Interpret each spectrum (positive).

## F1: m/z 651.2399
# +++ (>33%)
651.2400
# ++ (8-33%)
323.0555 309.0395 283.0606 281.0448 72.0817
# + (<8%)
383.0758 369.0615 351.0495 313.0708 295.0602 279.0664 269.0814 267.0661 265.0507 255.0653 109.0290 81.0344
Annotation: Fragments with one fitting formula: 109.0290 C6H5O2+. Energy setting: 27.5.

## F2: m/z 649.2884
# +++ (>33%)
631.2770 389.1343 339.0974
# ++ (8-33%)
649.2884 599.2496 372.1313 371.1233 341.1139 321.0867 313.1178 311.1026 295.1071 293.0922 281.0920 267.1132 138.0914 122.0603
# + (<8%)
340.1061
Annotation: Fragments with one fitting formula: 138.0914 C8H12NO+, 122.0603 C7H8NO+. Energy setting: 27.5.

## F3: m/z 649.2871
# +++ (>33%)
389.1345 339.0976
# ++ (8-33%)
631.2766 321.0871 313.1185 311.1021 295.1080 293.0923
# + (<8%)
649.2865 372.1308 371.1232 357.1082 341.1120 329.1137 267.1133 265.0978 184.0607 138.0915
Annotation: Ranked ion formulas (unconfirmed): C34H41N4O9+ (100% of fragment height). Losses from the precursor: H2O to 631.2766. Energy setting: 27.5.

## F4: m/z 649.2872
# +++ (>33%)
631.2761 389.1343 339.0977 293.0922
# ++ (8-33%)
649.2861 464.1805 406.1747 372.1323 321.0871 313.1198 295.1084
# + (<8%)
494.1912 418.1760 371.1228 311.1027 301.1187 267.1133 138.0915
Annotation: Ranked ion formulas (unconfirmed): C34H41N4O9+ (97% of fragment height). Losses from the precursor: H2O to 631.2761. Fragments with one fitting formula: 138.0915 C8H12NO+. Energy setting: 27.5.

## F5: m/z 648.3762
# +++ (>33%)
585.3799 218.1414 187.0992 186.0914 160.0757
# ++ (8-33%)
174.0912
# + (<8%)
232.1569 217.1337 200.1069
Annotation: No confident match or formula. Energy setting: 27.5.

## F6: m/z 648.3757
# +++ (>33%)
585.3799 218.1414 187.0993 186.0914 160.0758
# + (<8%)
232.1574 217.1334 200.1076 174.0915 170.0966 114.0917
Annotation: Not annotated. Energy setting: 27.5.

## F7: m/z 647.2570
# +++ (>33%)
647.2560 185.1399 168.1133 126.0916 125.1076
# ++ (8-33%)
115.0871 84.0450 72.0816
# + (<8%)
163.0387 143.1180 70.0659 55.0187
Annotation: Fragments with one fitting formula: 168.1133 C8H14N3O+, 143.1180 C7H15N2O+, 126.0916 C7H12NO+, 125.1076 C7H13N2+, 115.0871 C5H11N2O+, 84.0450 C4H6NO+. Energy setting: 27.5.

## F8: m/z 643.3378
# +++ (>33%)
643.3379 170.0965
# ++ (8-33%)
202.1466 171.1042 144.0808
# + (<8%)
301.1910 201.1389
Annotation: Ranked ion formulas (unconfirmed): C38H47N2O7+ (100% of fragment height). Fragments with one fitting formula: 170.0965 C12H12N+, 144.0808 C10H10N+. Energy setting: 27.5.

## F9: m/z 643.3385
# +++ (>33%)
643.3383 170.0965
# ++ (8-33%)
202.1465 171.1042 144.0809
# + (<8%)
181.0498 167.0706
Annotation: Ranked ion formulas (unconfirmed): C38H47N2O7+ (96% of fragment height). Fragments with one fitting formula: 170.0965 C12H12N+, 144.0809 C10H10N+. Energy setting: 27.5.

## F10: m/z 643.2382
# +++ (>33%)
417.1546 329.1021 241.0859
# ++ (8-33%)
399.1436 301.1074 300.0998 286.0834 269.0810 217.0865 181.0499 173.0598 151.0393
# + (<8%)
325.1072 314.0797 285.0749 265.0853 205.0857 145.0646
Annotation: Ranked ion formulas (unconfirmed): C33H39O13+ (93% of fragment height). If right, neutral C33H38O13, [M+H]+. If C33H39O13+: fragments: 417.1546 C22H25O8+, 399.1436 C22H23O7+, 329.1021 C18H17O6+, 325.1072 C19H17O5+, 301.1074 C17H17O5+, 269.0810 C16H13O4+, 241.0859 C15H13O3+, 217.0865 C13H13O3+, 205.0857 C12H13O3+, 181.0499 C9H9O4+, 173.0598 C11H9O2+, 151.0393 C8H7O3+, 145.0646 C10H9O+. Energy setting: 27.5.

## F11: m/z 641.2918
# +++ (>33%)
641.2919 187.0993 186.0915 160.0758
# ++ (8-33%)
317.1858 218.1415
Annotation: Ranked ion formulas (unconfirmed): C30H45N2O13+ (97% of fragment height). Losses from the precursor: C12H20O10 to 317.1858. Energy setting: 27.5.

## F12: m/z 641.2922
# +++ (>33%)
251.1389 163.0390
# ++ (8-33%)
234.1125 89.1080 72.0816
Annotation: Ranked ion formulas (unconfirmed): C30H45N2O13+ (86% of fragment height). Fragments with one fitting formula: 89.1080 C4H13N2+. Energy setting: 27.5.

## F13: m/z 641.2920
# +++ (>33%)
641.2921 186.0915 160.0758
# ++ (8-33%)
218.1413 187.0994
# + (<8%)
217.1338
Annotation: Ranked ion formulas (unconfirmed): C30H45N2O13+ (100% of fragment height). Energy setting: 27.5.

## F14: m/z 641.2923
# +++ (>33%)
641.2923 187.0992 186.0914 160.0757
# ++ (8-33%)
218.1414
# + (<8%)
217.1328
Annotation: Ranked ion formulas (unconfirmed): C30H45N2O13+ (91% of fragment height). Energy setting: 27.5.

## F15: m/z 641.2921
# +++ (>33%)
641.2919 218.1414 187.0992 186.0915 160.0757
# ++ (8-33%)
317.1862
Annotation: Ranked ion formulas (unconfirmed): C30H45N2O13+ (100% of fragment height). Losses from the precursor: C12H20O10 to 317.1862. Energy setting: 27.5.

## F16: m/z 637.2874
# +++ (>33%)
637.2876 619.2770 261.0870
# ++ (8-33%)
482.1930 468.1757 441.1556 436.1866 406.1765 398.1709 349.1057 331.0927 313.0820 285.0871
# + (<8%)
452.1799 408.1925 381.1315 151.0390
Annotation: Ranked ion formulas (unconfirmed): C33H41N4O9+ (100% of fragment height). Losses from the precursor: H2O to 619.2770. Energy setting: 27.5.

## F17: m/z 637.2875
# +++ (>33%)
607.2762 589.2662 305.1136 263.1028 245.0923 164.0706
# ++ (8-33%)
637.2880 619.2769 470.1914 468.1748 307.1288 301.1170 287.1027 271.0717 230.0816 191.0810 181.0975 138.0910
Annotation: C33H41N4O9+; most likely C33H40N4O9 as [M+H]+. No structure assigned. Confidence 0.82. Energy setting: 27.5.
Peak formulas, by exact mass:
  637.2880 precursor
  619.2769 C33H39N4O8+ loss of H2O
  607.2762 C32H39N4O8+ loss of CH2O
  589.2662 C32H37N4O7+ loss of CH4O2
  470.1914 C24H28N3O7+
  307.1288 C15H19N2O5+
  305.1136 C15H17N2O5+
  301.1170 C13H19NO7+•
  287.1027 C15H15N2O4+
  271.0717 C14H11N2O4+
  263.1028 C13H15N2O4+
  245.0923 C13H13N2O3+
  230.0816 C13H12NO3+
  191.0810 C10H11N2O2+
  181.0975 C9H13N2O2+
  164.0706 C9H10NO2+
  138.0910 C8H12NO+

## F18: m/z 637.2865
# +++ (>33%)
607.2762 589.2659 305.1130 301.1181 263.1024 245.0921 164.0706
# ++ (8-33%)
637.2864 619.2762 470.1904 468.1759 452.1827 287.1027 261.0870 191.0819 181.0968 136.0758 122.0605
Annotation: C33H41N4O9+; most likely C33H40N4O9 as [M+H]+. No structure assigned. Confidence 0.82. Energy setting: 27.5.
Peak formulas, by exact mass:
  637.2864 precursor
  619.2762 C33H39N4O8+ loss of H2O
  607.2762 C32H39N4O8+ loss of CH2O
  589.2659 C32H37N4O7+ loss of CH4O2
  468.1759 C24H26N3O7+
  452.1827 C24H26N3O6+
  305.1130 C15H17N2O5+
  301.1181 C16H17N2O4+
  287.1027 C15H15N2O4+
  263.1024 C13H15N2O4+
  261.0870 C13H13N2O4+
  245.0921 C13H13N2O3+
  191.0819 C10H11N2O2+
  181.0968 C9H13N2O2+
  164.0706 C9H10NO2+
  136.0758 C8H10NO+
  122.0605 C7H8NO+

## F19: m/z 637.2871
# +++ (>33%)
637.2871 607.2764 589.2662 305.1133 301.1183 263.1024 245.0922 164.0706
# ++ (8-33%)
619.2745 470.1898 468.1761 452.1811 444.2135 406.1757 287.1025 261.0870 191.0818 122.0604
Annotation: C33H41N4O9+; most likely C33H40N4O9 as [M+H]+. No structure assigned. Confidence 0.82. Energy setting: 27.5.
Peak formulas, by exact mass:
  637.2871 precursor
  607.2764 C32H39N4O8+ loss of CH2O
  589.2662 C32H37N4O7+ loss of CH4O2
  468.1761 C24H26N3O7+
  452.1811 C24H26N3O6+
  444.2135 C23H30N3O6+
  406.1757 C23H24N3O4+
  305.1133 C15H17N2O5+
  301.1183 C16H17N2O4+
  287.1025 C15H15N2O4+
  263.1024 C13H15N2O4+
  261.0870 C13H13N2O4+
  245.0922 C13H13N2O3+
  191.0818 C10H11N2O2+
  164.0706 C9H10NO2+
  122.0604 C7H8NO+

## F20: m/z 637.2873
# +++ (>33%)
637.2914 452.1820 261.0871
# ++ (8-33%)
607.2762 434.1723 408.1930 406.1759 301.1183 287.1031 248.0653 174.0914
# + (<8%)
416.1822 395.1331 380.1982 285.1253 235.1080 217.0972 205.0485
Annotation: Ranked ion formulas (unconfirmed): C33H41N4O9+ (92% of fragment height). Losses from the precursor: CH2O to 607.2762. Energy setting: 27.5.

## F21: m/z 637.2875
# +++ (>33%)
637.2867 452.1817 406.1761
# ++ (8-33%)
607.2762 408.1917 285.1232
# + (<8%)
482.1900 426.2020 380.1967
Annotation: Ranked ion formulas (unconfirmed): C33H41N4O9+ (96% of fragment height). Losses from the precursor: CH2O to 607.2762. Energy setting: 27.5.

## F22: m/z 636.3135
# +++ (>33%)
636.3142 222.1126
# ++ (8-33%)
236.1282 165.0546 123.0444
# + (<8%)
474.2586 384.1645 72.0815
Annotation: Tentatively O=C(CCc1ccc(O)c(O)c1)NCCCCNCCCNC(=O)CCc1ccc(O)c(OC2OC(CO)C(O)C(O)C2O)c1 or a related isomer (C31H45N3O11, [M+H]+). Likely class: Phenols. Confidence 0.52. Energy setting: 27.5.
Candidates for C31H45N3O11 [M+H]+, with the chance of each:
  O=C(CCc1ccc(O)c(O)c1)NCCCCNCCCNC(=O)CCc1ccc(O)c(OC2OC(CO)C(O)C(O)C2O)c1 10%
  other 90%
Peak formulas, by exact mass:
  636.3142 precursor
  236.1282 C13H18NO3+
  222.1126 C12H16NO3+
  165.0546 C9H9O3+
  123.0444 C7H7O2+
  72.0815 C4H10N+

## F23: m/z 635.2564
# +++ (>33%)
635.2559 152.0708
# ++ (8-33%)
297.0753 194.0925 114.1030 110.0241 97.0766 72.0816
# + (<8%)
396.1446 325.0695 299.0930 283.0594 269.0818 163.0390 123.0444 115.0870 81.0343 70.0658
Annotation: Fragments with one fitting formula: 152.0708 C8H10NO2+, 123.0444 C7H7O2+, 115.0870 C5H11N2O+, 114.1030 C5H12N3+, 110.0241 C5H4NO2+, 97.0766 C5H9N2+, 70.0658 C4H8N+. Energy setting: 27.5.

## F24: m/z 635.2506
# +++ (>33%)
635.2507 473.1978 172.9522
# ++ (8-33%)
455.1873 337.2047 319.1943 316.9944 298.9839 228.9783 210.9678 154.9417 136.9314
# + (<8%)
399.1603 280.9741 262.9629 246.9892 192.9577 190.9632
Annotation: Ranked ion formulas (unconfirmed): C30H44NaO11S+ (86% of fragment height). Losses from the precursor: C6H10O5 to 473.1978, C6H12O6 to 455.1873. Energy setting: 27.5.

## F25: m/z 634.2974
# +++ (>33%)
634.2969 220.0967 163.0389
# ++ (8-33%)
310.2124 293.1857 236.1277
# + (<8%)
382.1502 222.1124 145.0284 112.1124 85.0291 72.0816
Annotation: Tentatively O=C(C=Cc1ccc(O)c(OC2OC(CO)C(O)C(O)C2O)c1)NCCCNCCCCNC(=O)CCc1ccc(O)c(O)c1 or a related isomer (C31H43N3O11, [M+H]+). Likely class: Organooxygen compounds. Confidence 0.51. Energy setting: 27.5.
Candidates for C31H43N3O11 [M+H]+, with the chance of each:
  O=C(C=Cc1ccc(OC2OC(CO)C(O)C(O)C2O)c(O)c1)NCCCNCCCCNC(=O)CCc1ccc(O)c(O)c1 8%
  O=C(C=Cc1ccc(O)c(OC2OC(CO)C(O)C(O)C2O)c1)NCCCNCCCCNC(=O)CCc1ccc(O)c(O)c1 7%
  O=C(C=Cc1ccc(O)c(O)c1)NCCCNCCCCNC(=O)CCc1ccc(OC2OC(CO)C(O)C(O)C2O)c(O)c1 6%
  other 79%
Peak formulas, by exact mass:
  634.2969 precursor
  382.1502 C18H24NO8+
  310.2124 C16H28N3O3+
  293.1857 C16H25N2O3+
  236.1277 C13H18NO3+
  222.1124 C12H16NO3+
  220.0967 C12H14NO3+
  163.0389 C9H7O3+
  145.0284 C9H5O2+
  112.1124 C7H14N+
  85.0291 C4H5O2+
  72.0816 C4H10N+

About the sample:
Source given for the study: Selaginella moellendorffii
Acquired on: Q Exactive
Title: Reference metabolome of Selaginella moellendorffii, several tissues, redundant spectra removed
